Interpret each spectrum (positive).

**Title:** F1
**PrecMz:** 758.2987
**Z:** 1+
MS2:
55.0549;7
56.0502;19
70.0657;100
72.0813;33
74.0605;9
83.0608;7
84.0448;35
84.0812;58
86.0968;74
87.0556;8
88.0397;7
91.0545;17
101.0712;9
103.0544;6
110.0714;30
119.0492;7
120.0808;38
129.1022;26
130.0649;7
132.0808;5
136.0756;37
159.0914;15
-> By mass alone: 159.0914 C10H11N2+, 132.0808 C9H10N+, 130.0649 C9H8N+, 120.0808 C8H10N+, 110.0714 C5H8N3+, 103.0544 C8H7+, 101.0712 C4H9N2O+, 91.0545 C7H7+, 88.0397 C3H6NO2+, 87.0556 C3H7N2O+, 86.0968 C5H12N+, 84.0812 C5H10N+, 84.0448 C4H6NO+, 83.0608 C4H7N2+, 74.0605 C3H8NO+, 72.0813 C4H10N+, 70.0657 C4H8N+, 56.0502 C3H6N+, 55.0549 C4H7+. Elutes at 2.5 min.

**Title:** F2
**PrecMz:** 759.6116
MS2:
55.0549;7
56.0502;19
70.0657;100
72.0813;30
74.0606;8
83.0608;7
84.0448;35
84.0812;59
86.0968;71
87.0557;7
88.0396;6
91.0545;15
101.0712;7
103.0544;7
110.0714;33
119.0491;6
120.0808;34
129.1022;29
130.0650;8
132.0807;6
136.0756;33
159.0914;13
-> By mass alone: 159.0914 C10H11N2+, 132.0807 C9H10N+, 130.0650 C9H8N+, 120.0808 C8H10N+, 110.0714 C5H8N3+, 103.0544 C8H7+, 101.0712 C4H9N2O+, 91.0545 C7H7+, 88.0396 C3H6NO2+, 87.0557 C3H7N2O+, 86.0968 C5H12N+, 84.0812 C5H10N+, 84.0448 C4H6NO+, 83.0608 C4H7N2+, 74.0606 C3H8NO+, 72.0813 C4H10N+, 70.0657 C4H8N+, 56.0502 C3H6N+, 55.0549 C4H7+. Candidate ion formulas, none certain: C42H83N2O9+, score 0.10. Elutes at 2.5 min.

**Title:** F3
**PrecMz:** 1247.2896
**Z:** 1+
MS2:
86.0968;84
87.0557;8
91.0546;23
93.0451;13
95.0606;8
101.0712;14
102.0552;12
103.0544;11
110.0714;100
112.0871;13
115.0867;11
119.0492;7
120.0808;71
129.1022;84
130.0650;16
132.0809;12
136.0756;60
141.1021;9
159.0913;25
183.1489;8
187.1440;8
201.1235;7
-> By mass alone: 159.0913 C10H11N2+, 132.0809 C9H10N+, 130.0650 C9H8N+, 120.0808 C8H10N+, 115.0867 C5H11N2O+, 112.0871 C5H10N3+, 110.0714 C5H8N3+, 103.0544 C8H7+, 102.0552 C4H8NO2+, 101.0712 C4H9N2O+, 95.0606 C5H7N2+, 93.0451 C5H5N2+, 91.0546 C7H7+, 87.0557 C3H7N2O+, 86.0968 C5H12N+. Elutes at 2.5 min.

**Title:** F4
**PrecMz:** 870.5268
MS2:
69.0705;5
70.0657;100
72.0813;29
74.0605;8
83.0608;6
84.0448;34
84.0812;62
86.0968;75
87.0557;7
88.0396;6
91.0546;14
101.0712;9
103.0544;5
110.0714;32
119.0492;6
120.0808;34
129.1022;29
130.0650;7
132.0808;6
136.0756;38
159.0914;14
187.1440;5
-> By mass alone: 159.0914 C10H11N2+, 132.0808 C9H10N+, 130.0650 C9H8N+, 120.0808 C8H10N+, 110.0714 C5H8N3+, 103.0544 C8H7+, 101.0712 C4H9N2O+, 91.0546 C7H7+, 88.0396 C3H6NO2+, 87.0557 C3H7N2O+, 86.0968 C5H12N+, 84.0812 C5H10N+, 84.0448 C4H6NO+, 83.0608 C4H7N2+, 74.0605 C3H8NO+, 72.0813 C4H10N+, 70.0657 C4H8N+, 69.0705 C5H9+. Elutes at 2.5 min.

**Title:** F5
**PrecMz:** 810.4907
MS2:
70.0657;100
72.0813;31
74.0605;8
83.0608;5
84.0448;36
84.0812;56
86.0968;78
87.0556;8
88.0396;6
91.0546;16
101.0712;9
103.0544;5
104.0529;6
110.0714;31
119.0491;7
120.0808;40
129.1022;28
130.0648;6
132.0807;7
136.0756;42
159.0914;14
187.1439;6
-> By mass alone: 159.0914 C10H11N2+, 132.0807 C9H10N+, 130.0648 C9H8N+, 120.0808 C8H10N+, 110.0714 C5H8N3+, 103.0544 C8H7+, 101.0712 C4H9N2O+, 91.0546 C7H7+, 88.0396 C3H6NO2+, 87.0556 C3H7N2O+, 86.0968 C5H12N+, 84.0812 C5H10N+, 84.0448 C4H6NO+, 83.0608 C4H7N2+, 74.0605 C3H8NO+, 72.0813 C4H10N+, 70.0657 C4H8N+. Elutes at 2.5 min.

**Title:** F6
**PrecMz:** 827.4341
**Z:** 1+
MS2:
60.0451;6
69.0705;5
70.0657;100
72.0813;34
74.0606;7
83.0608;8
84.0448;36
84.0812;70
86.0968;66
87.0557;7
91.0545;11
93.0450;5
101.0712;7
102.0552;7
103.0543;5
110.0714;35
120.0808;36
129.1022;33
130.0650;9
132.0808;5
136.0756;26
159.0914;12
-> By mass alone: 159.0914 C10H11N2+, 132.0808 C9H10N+, 130.0650 C9H8N+, 120.0808 C8H10N+, 110.0714 C5H8N3+, 103.0543 C8H7+, 102.0552 C4H8NO2+, 101.0712 C4H9N2O+, 93.0450 C5H5N2+, 91.0545 C7H7+, 87.0557 C3H7N2O+, 86.0968 C5H12N+, 84.0812 C5H10N+, 84.0448 C4H6NO+, 83.0608 C4H7N2+, 74.0606 C3H8NO+, 72.0813 C4H10N+, 70.0657 C4H8N+, 60.0451 C2H6NO+. Elutes at 2.5 min.

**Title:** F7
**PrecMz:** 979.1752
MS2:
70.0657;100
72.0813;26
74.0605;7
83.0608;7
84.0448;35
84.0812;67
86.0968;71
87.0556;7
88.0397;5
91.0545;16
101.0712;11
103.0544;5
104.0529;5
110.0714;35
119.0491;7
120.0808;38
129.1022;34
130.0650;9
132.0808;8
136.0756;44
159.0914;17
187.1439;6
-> By mass alone: 159.0914 C10H11N2+, 132.0808 C9H10N+, 130.0650 C9H8N+, 120.0808 C8H10N+, 110.0714 C5H8N3+, 103.0544 C8H7+, 101.0712 C4H9N2O+, 91.0545 C7H7+, 87.0556 C3H7N2O+, 86.0968 C5H12N+, 84.0812 C5H10N+, 84.0448 C4H6NO+, 83.0608 C4H7N2+, 74.0605 C3H8NO+, 72.0813 C4H10N+, 70.0657 C4H8N+. Elutes at 2.5 min.

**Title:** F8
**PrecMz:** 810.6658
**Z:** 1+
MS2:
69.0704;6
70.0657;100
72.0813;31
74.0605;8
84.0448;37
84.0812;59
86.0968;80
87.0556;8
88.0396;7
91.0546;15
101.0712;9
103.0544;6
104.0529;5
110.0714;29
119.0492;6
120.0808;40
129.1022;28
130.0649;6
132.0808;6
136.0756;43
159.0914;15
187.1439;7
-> By mass alone: 159.0914 C10H11N2+, 132.0808 C9H10N+, 130.0649 C9H8N+, 120.0808 C8H10N+, 110.0714 C5H8N3+, 103.0544 C8H7+, 101.0712 C4H9N2O+, 91.0546 C7H7+, 88.0396 C3H6NO2+, 87.0556 C3H7N2O+, 86.0968 C5H12N+, 84.0812 C5H10N+, 84.0448 C4H6NO+, 74.0605 C3H8NO+, 72.0813 C4H10N+, 70.0657 C4H8N+, 69.0704 C5H9+. Elutes at 2.5 min.

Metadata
Organism: Mus musculus
MS platform: Q Exactive Plus
This injection: method: C8 column, positive mode, Q Exactive Plus; treatment: uninfected, no treatment; material: liver; time: 17 days after infection; health: healthy; strain: C3H/HeJ
Title: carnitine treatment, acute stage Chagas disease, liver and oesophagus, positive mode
